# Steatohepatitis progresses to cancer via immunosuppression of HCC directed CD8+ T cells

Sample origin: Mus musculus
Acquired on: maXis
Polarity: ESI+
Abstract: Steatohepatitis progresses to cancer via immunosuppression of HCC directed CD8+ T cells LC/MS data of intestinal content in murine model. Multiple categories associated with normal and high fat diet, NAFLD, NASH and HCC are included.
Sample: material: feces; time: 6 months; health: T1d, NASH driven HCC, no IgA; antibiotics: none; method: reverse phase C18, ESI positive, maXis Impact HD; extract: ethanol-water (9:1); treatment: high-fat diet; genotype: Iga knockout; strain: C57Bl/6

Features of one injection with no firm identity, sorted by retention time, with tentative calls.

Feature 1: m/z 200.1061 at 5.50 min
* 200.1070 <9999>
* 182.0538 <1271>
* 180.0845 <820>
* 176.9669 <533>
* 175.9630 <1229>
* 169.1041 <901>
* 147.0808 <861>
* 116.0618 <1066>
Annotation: Ion formula probably C13H14NO+. This scan alone may not settle the call.

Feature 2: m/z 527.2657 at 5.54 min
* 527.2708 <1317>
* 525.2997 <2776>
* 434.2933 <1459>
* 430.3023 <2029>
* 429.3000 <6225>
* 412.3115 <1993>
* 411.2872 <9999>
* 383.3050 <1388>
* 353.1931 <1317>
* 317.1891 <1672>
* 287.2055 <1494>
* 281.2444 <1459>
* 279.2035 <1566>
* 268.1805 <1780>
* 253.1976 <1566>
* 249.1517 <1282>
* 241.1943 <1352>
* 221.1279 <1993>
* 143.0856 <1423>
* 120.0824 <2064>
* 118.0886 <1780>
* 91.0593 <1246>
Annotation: Small ions: 143.0856 C11H11+. No formula scored well. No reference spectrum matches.

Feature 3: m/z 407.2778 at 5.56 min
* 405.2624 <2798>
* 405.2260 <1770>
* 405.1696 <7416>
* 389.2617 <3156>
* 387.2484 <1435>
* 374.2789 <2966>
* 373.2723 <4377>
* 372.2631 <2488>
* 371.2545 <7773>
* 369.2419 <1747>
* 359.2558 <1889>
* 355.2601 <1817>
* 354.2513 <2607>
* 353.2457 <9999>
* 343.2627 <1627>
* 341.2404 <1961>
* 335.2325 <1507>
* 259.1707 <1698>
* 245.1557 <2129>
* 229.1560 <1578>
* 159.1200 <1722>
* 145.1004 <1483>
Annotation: C24H39O5+; most likely C24H38O5 as [M+H]+. No structure assigned.

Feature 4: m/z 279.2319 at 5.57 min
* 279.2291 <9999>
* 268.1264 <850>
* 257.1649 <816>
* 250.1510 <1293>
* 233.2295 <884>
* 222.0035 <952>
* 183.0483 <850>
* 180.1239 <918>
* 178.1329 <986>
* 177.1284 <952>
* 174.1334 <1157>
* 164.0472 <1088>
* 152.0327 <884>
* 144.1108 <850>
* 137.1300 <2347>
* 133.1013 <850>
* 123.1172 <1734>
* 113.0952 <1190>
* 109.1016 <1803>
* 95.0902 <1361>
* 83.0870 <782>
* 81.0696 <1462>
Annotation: Small ions: 133.1013 C10H13+, 123.1172 C9H15+, 109.1016 C8H13+, 81.0696 C6H9+. No formula scored well. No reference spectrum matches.

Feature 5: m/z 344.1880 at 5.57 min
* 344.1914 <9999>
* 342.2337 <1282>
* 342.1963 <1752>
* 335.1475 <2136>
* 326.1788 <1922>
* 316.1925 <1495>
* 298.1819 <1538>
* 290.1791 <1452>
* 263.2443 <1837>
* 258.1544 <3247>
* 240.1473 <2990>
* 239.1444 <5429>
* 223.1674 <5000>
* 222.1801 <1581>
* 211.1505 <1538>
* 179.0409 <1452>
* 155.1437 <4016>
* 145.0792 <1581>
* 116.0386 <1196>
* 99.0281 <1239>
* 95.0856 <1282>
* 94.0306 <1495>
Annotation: Losses from the precursor: H2O to 326.1788, CO to 316.1925, CH2O2 to 298.1819. Small ions: 95.0856 C7H11+. No formula scored well. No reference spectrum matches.

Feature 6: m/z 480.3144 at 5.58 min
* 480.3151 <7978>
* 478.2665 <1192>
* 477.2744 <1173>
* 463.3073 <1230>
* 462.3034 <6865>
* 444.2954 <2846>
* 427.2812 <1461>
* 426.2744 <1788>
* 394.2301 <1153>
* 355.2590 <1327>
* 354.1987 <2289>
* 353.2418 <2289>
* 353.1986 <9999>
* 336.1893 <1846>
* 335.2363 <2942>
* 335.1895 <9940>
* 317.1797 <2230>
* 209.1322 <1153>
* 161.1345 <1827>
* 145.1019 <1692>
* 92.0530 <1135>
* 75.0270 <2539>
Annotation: Ion formula probably C27H46NO4S+. This scan alone may not settle the call.

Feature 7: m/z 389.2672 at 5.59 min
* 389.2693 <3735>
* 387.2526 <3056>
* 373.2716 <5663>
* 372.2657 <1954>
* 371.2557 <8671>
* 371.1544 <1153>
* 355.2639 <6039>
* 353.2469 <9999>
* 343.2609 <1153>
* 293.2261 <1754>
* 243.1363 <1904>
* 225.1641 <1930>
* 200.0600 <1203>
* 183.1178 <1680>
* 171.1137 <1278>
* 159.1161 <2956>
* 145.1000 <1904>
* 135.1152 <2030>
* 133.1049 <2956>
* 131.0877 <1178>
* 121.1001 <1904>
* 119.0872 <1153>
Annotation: Composition C24H37O4+; not identified further. This scan alone may not settle the call.

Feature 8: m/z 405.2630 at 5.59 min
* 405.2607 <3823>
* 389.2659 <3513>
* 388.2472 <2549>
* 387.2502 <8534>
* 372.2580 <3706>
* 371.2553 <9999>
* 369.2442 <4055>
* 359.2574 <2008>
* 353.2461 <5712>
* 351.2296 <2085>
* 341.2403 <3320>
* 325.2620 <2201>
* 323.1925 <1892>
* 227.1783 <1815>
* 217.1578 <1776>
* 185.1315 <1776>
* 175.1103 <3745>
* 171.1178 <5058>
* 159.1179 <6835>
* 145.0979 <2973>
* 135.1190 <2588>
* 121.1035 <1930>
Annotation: Composition C24H37O5+; not identified further.

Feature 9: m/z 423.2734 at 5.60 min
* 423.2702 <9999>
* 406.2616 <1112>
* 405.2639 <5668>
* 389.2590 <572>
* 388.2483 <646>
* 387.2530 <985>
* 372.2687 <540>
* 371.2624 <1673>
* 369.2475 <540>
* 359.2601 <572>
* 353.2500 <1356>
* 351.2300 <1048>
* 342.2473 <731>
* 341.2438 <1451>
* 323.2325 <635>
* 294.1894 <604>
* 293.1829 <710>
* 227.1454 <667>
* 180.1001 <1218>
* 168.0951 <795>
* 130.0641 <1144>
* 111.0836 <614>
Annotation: Losses from the precursor: H2O to 405.2639, 2 H2O to 387.2530. No formula scored well. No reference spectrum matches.

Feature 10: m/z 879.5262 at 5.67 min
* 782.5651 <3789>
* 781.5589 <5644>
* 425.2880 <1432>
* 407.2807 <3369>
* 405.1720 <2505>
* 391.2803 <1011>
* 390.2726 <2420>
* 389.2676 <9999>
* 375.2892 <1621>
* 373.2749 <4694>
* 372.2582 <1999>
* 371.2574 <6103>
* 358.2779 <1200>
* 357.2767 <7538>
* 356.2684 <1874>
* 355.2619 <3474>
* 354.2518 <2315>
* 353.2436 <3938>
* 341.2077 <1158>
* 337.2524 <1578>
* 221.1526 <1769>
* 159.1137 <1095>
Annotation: Ion formula probably C48H79O12S+. (p = 0.79).
Peaks: 221.1526: C14H21O2+; 337.2524: C24H33O+; 355.2619: C24H35O2+; 371.2574: C24H35O3+; 375.2892: C24H39O3+; 389.2676: C24H37O4+; 405.1720: C22H29O5S+; 781.5589: C48H77O8+ (H2O4S lost); 782.5651: C48H78O8+•

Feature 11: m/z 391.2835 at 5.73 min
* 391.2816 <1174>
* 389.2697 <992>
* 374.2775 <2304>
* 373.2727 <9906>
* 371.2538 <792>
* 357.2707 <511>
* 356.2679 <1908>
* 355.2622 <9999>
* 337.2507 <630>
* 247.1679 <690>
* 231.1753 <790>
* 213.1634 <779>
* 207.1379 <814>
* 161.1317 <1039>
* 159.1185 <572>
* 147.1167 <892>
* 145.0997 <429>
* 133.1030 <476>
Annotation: [M+H-H2O]+ of C24H40O5; a weak lead is cholic acid, CC(CCC(=O)O)C1CCC2C3C(O)CC4CC(O)CCC4(C)C3CC(O)C12C or something close to it. Likely class: Steroids and steroid derivatives. (p = 0.60).
Peaks: 147.1167: C11H15+; 161.1317: C12H17+; 207.1379: C13H19O2+; 213.1634: C16H21+; 247.1679: C16H23O2+; 337.2507: C24H33O+ (3 H2O lost); 355.2622: C24H35O2+ (2 H2O lost); 373.2727: C24H37O3+ (H2O lost); 391.2816: C24H39O4+ (precursor)
Ranked candidates: 3beta-Hydroxy-11-oxo-5beta-cholan-24-oic Acid, CC(CCC(=O)O)C1CCC2C3CCC4CC(O)CCC4(C)C3C(=O)CC12C as [M+H]+ (6%); cholic acid, CC(CCC(=O)O)C1CCC2C3C(O)CC4CC(O)CCC4(C)C3CC(O)C12C as [M+H-H2O]+ (4%); 3a,7k-chenodeoxy-cholic-acid, CC(CCC(=O)O)C1CCC2C3C(=O)CC4CC(O)CCC4(C)C3CCC12C as [M+H]+ (4%); none of these (86%)

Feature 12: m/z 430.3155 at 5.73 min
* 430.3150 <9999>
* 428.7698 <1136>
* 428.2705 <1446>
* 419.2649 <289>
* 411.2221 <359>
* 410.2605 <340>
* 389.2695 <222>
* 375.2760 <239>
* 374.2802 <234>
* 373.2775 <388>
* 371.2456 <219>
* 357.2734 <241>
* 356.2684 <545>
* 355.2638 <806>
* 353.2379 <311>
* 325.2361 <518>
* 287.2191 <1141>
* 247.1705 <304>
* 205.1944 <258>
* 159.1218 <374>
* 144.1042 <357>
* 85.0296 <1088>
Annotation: Composition C23H44NO6+; not identified further. This scan alone may not settle the call.

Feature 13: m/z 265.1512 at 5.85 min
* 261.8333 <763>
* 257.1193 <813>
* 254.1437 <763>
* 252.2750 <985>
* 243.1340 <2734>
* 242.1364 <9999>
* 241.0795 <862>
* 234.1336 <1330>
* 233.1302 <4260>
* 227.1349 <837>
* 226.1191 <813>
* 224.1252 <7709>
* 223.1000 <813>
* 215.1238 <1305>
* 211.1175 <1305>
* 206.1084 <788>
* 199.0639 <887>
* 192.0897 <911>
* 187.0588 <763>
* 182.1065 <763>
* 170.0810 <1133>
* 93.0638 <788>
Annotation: Small ions: 170.0810 C8H12NO3+. No formula scored well. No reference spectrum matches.

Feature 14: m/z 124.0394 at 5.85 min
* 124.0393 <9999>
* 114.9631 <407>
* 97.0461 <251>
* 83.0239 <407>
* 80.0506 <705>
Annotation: Ion formula probably C6H6NO2+.

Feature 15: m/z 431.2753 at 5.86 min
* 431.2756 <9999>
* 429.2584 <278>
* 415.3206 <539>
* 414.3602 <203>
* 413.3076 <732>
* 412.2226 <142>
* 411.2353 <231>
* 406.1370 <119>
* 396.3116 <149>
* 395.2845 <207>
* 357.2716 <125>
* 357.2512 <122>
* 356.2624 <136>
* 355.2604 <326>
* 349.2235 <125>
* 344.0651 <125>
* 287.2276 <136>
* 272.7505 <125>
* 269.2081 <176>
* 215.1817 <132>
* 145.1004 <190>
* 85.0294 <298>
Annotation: Small ions: 145.1004 C11H13+. No formula scored well. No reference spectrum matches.
